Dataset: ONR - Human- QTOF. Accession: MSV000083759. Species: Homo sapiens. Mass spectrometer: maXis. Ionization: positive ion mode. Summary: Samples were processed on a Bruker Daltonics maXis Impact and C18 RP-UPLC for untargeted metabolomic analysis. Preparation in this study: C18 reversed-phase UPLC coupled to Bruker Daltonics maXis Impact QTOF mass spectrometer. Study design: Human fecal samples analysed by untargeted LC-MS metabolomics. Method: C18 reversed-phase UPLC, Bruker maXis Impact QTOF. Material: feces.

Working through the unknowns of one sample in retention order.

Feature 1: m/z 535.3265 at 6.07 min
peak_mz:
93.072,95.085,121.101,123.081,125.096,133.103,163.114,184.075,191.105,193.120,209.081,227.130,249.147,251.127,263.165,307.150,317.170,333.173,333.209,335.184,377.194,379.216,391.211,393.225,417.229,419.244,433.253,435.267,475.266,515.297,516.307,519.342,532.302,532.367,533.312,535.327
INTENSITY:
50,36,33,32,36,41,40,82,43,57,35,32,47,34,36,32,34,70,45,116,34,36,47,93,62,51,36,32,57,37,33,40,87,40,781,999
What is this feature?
By mass alone: 93.072 C7H9+. Tentative formulas, best first: C30H47O8+ 0.30.

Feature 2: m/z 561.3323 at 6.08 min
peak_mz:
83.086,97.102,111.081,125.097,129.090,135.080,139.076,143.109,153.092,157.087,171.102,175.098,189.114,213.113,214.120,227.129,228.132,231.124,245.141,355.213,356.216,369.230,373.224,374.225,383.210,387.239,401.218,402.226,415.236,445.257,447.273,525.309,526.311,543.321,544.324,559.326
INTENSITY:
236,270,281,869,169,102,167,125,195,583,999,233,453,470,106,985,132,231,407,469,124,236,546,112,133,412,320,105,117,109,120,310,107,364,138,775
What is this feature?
Neutral losses: H2O to 543.321, 2 H2O to 525.309. Tentative formulas, best first: C28H49O11+ 0.50; C34H45N2O5+ 0.36. The first would be C28H48O11 as [M+H]+. Assuming C28H49O11+: peaks explained: 543.321 C28H47O10+, 525.309 C28H45O9+, 447.273 C26H39O6+, 445.257 C26H37O6+, 415.236 C21H35O8+, 401.218 C20H33O8+, 387.239 C20H35O7+, 383.210 C20H31O7+, 373.224 C19H33O7+, 369.230 C20H33O6+, 355.213 C19H31O6+, 245.141 C12H21O5+, 231.124 C11H19O5+, 227.129 C12H19O4+, 213.113 C11H17O4+, 189.114 C9H17O4+, 175.098 C8H15O4+, 171.102 C9H15O3+, 157.087 C8H13O3+, 153.092 C9H13O2+, 143.109 C8H15O2+, 139.076 C8H11O2+, 135.080 C9H11O+, 129.090 C7H13O2+, 125.097 C8H13O+, 111.081 C7H11O+, 97.102 C7H13+, 83.086 C6H11+.

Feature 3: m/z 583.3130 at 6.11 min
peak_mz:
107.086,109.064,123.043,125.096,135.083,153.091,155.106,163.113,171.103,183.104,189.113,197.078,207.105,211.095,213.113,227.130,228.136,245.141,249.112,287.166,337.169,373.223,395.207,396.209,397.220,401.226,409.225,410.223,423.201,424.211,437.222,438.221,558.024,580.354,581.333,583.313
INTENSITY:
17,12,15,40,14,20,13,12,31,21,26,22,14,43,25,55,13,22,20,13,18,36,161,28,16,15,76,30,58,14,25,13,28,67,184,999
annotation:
C8H11+,-,-,C8H13O+,-,-,-,C11H15O+,C9H15O3+,C10H15O3+,C9H17O4+,C8H14NaO4+,C12H15O3+,-,-,C12H19O4+,-,C12H21O5+,-,-,C18H25O6+,-,-,-,-,-,-,-,C20H32NaO8+ (C8H16O3 lost),-,-,-,-,-,-,C28H48NaO11+ precursor
What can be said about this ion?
C28H48NaO11+; most likely C28H48O11 as [M+Na]+. No structure assigned. This scan alone may not settle the call. Estimated probability 0.75.

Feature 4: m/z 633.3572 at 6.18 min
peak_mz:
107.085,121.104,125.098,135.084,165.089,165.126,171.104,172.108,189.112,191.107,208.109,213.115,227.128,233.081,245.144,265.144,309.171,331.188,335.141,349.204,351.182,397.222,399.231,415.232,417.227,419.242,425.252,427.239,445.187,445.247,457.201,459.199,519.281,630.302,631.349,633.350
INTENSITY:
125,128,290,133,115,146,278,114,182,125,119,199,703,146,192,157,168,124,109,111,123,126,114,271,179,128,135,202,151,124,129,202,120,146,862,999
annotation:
C8H11+,-,C8H13O+,-,-,C11H17O+,-,-,C9H17O4+,C12H15O2+,-,C11H17O4+,C12H19O4+,C13H13O4+,-,C15H21O4+,C17H25O5+,C20H27O4+,C25H19O+,C20H29O5+,C19H27O6+,C21H33O7+,-,C21H35O8+,-,-,C23H37O7+,C22H35O8+,-,C22H37O9+ (C9H16O4 lost),-,-,C25H43O11+ (C6H10O2 lost),-,-,C31H53O13+ precursor
Best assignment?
Ion formula probably C31H53O13+. This scan alone may not settle the call. Estimated probability 0.72.

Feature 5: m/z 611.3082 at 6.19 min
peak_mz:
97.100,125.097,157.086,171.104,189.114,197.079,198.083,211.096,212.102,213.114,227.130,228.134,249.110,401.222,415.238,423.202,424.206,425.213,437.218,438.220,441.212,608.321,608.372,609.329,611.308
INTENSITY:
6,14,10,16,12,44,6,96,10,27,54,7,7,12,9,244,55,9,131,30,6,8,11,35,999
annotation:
-,C8H13O+,-,C9H15O3+,C9H17O4+,-,-,-,-,C11H17O4+,C12H19O4+,-,-,C20H33O8+,-,-,-,-,-,-,-,-,-,-,C29H48NaO12+ precursor
Which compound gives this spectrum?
Ion formula probably C29H48NaO12+.

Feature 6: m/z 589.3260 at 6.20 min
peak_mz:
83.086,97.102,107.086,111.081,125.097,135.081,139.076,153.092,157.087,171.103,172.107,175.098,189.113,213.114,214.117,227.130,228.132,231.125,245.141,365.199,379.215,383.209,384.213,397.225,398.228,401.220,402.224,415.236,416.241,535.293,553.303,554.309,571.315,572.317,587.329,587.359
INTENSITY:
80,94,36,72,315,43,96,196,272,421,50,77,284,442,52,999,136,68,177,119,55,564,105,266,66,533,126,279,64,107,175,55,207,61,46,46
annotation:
C6H11+,C7H13+,-,C7H11O+,C8H13O+,C9H11O+,C8H11O2+,C9H13O2+,C8H13O3+,C9H15O3+,-,C8H15O4+,C9H17O4+,C11H17O4+,-,C12H19O4+,-,C11H19O5+,C12H21O5+,C20H29O6+,C21H31O6+,C20H31O7+,-,C21H33O7+ (C8H16O5 lost),-,C20H33O8+ (C9H16O4 lost),-,C21H35O8+ (C8H14O4 lost),-,C29H43O9+ (3 H2O lost),C29H45O10+ (2 H2O lost),-,C29H47O11+ (H2O lost),-,-,-
Annotation?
Ion formula probably C29H49O12+.

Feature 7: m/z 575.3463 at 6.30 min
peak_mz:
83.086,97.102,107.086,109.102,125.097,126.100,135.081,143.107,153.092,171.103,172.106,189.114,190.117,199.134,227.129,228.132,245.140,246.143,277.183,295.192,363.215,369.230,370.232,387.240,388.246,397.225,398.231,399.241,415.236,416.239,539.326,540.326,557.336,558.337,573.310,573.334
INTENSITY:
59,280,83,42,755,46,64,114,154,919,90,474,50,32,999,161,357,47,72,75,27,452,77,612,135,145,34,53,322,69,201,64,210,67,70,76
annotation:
C6H11+,C7H13+,C8H11+,C8H13+,C8H13O+,-,C9H11O+,C8H15O2+,C9H13O2+,C9H15O3+,-,C9H17O4+,-,-,C12H19O4+,-,C12H21O5+,-,C17H25O3+,C17H27O4+,-,C20H33O6+,-,C20H35O7+ (C9H16O4 lost),-,C21H33O7+ (C8H18O4 lost),-,C21H35O7+ (C8H16O4 lost),C21H35O8+ (C8H16O3 lost),-,C29H47O9+ (2 H2O lost),-,C29H49O10+ (H2O lost),-,-,-
Identity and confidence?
Ion formula probably C29H51O11+.

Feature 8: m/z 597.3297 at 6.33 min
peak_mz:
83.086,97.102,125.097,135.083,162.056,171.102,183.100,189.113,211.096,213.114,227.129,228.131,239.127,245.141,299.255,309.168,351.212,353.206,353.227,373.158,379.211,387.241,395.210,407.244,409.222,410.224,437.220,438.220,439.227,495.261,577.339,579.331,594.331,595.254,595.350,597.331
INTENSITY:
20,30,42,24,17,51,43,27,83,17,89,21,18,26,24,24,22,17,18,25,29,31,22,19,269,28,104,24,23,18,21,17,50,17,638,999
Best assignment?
Composition C29H50NaO11+; not identified further.

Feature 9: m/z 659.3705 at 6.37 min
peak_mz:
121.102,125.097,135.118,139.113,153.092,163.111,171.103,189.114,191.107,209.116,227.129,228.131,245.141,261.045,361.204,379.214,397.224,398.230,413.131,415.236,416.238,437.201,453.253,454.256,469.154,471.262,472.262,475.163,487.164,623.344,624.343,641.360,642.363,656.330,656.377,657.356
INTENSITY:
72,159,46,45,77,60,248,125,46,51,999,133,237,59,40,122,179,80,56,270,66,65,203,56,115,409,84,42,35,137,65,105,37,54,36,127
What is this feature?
Neutral losses: H2O to 641.360, 2 H2O to 623.344. By mass alone: 121.102 C9H13+. Tentative formulas, best first: C39H51N2O7+ 0.16.

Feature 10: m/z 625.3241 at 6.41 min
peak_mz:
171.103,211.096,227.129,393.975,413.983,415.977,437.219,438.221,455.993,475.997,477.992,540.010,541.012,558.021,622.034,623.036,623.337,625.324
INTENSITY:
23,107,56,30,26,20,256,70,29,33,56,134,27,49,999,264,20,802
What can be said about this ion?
Ion formula probably C30H50NaO12+. This scan alone may not settle the call. Much of the strong signal is not assigned to this ion.

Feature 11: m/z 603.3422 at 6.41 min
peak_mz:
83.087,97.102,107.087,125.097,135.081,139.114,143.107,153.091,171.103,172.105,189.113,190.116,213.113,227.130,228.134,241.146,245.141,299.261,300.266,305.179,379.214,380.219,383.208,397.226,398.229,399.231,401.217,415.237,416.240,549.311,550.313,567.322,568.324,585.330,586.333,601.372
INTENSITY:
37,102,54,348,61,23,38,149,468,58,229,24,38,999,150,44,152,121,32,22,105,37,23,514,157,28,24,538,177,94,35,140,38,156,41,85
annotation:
-,C7H13+,C8H11+,C8H13O+,C9H11O+,-,-,C9H13O2+,C9H15O3+,-,C9H17O4+,-,-,C12H19O4+,-,C13H21O4+,C12H21O5+,C18H35O3+,-,-,C21H31O6+,-,-,C21H33O7+,-,-,-,C21H35O8+ (C9H16O4 lost),-,C30H45O9+ (3 H2O lost),-,C30H47O10+ (2 H2O lost),-,C30H49O11+ (H2O lost),-,-
Annotation?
Ion formula probably C30H51O12+.

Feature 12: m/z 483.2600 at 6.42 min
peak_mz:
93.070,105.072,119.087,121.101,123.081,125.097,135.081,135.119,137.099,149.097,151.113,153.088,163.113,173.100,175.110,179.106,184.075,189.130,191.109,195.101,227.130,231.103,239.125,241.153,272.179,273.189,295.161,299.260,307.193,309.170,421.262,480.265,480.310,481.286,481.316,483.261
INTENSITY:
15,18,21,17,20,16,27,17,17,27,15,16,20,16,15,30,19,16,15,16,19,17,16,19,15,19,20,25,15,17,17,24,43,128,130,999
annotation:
-,C8H9+,C9H11+,-,C8H11O+,C8H13O+,C9H11O+,C10H15+,-,C10H13O+,C10H15O+,C7H14NaO2+,C11H15O+,-,C10H16NaO+,-,-,C13H17O+,C12H15O2+,-,C12H19O4+,C14H15O3+,C11H20NaO4+,-,-,-,-,C18H35O3+ (C5H5NaO6 lost),-,-,C22H38NaO6+ (CH2O3 lost),-,-,-,-,C23H40NaO9+ precursor
Best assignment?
C23H40NaO9+; most likely C23H40O9 as [M+Na]+. No structure assigned. This scan alone may not settle the call. Estimated probability 0.89.

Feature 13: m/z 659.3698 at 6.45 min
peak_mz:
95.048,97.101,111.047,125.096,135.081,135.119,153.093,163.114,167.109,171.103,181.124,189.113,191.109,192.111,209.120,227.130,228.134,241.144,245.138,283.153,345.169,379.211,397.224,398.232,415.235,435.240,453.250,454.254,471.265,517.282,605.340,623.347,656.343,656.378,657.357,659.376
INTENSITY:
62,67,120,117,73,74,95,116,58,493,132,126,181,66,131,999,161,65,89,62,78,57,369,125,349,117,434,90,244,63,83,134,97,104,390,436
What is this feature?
Neutral losses: 2 H2O to 623.347. By mass alone: 135.119 C10H15+, 97.101 C7H13+.

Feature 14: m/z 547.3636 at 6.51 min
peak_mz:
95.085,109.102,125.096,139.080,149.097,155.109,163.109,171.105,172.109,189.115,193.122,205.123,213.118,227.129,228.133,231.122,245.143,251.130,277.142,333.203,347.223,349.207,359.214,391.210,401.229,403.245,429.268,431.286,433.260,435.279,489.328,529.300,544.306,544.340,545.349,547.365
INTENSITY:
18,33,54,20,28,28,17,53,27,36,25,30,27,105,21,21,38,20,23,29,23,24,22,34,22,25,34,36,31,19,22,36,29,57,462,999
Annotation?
Ion formula probably C30H52NaO7+. This scan alone may not settle the call.

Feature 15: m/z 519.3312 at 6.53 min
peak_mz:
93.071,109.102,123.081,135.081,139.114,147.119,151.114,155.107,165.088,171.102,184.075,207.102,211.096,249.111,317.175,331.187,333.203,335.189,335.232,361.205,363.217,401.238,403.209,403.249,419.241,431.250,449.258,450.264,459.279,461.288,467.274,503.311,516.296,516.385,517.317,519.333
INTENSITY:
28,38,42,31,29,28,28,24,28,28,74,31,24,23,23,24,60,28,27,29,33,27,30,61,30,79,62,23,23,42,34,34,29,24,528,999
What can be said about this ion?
By mass alone: 151.114 C10H15O+, 139.114 C9H15O+, 109.102 C8H13+.

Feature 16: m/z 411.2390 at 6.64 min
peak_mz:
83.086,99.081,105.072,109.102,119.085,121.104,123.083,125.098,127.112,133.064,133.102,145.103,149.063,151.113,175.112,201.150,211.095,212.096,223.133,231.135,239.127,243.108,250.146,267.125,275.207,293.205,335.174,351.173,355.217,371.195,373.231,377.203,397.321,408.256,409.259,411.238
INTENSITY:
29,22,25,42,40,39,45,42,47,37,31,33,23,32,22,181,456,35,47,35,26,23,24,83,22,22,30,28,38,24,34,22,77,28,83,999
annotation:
C6H11+,C6H11O+,C8H9+,C8H13+,-,-,-,C8H13O+,C8H15O+,-,C10H13+,C11H13+,-,C10H15O+,C12H15O+,C11H21O3+,-,-,-,C13H20NaO2+ (C7H16O5 lost),-,-,-,-,-,-,-,-,-,-,-,-,-,-,-,C20H36NaO7+ precursor
Best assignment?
Ion formula probably C20H36NaO7+.
